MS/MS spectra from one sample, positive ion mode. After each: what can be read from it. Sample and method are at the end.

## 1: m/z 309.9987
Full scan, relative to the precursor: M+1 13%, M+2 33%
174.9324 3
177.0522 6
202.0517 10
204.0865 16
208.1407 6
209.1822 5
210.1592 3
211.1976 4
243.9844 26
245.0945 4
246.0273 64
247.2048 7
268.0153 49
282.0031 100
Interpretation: Likely inorganic or metal-containing ion. A better scan would help confirm this. Confidence 0.78. Eluted at 55.2 min. CE 35.

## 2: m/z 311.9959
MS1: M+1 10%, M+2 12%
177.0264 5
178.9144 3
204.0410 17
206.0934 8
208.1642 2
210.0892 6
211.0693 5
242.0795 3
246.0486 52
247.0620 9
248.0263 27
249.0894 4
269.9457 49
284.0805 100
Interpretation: Likely inorganic or metal-containing ion. A better scan would help confirm this. Confidence 0.78. Eluted at 55.2 min. CE 35.

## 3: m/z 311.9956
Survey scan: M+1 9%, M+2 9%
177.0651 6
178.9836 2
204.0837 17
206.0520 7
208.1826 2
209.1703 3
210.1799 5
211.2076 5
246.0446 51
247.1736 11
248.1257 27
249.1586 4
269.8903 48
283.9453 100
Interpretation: Likely metal adduct ion. A better scan would help confirm this. Confidence 0.69. Eluted at 55.7 min. CE 35.

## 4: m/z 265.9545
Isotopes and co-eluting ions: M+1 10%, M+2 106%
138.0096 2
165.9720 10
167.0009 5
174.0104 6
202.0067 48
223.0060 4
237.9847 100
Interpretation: Likely inorganic or metal-containing ion. A better scan would help confirm this. Confidence 0.78. Eluted at 55.7 min. CE 35.

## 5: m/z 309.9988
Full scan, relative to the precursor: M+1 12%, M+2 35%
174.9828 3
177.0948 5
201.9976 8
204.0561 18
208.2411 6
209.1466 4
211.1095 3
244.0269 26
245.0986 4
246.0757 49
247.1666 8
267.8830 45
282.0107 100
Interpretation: Likely inorganic or metal-containing ion. A better scan would help confirm this. Confidence 0.78. Eluted at 55.9 min. CE 35.

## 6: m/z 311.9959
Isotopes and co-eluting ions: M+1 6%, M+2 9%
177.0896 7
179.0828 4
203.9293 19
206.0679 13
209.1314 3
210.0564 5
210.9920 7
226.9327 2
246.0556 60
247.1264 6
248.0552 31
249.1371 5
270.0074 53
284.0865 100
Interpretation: Likely inorganic or metal-containing ion. A better scan would help confirm this. Confidence 0.78. Eluted at 56.5 min. CE 35.

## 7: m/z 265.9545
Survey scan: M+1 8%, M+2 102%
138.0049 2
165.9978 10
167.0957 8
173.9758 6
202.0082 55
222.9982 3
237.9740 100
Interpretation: Likely inorganic or metal-containing ion. A better scan would help confirm this. Confidence 0.78. Eluted at 56.5 min. CE 35.

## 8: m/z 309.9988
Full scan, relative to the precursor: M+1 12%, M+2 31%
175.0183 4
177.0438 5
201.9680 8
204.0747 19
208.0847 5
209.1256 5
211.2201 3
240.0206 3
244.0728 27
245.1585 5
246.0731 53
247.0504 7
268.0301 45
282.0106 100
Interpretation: Likely inorganic or metal-containing ion. A better scan would help confirm this. Confidence 0.78. Eluted at 56.6 min. CE 35.

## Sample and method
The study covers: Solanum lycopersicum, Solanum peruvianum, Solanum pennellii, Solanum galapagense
Acquired on: LTQ-FT (Thermo Fisher Scientific)
Sample metadata: tissue: fruit; cultivar: LA1408; organism: Solanum galapagense
Data set: Comparison of fruit metabolites among tomato varieties 2
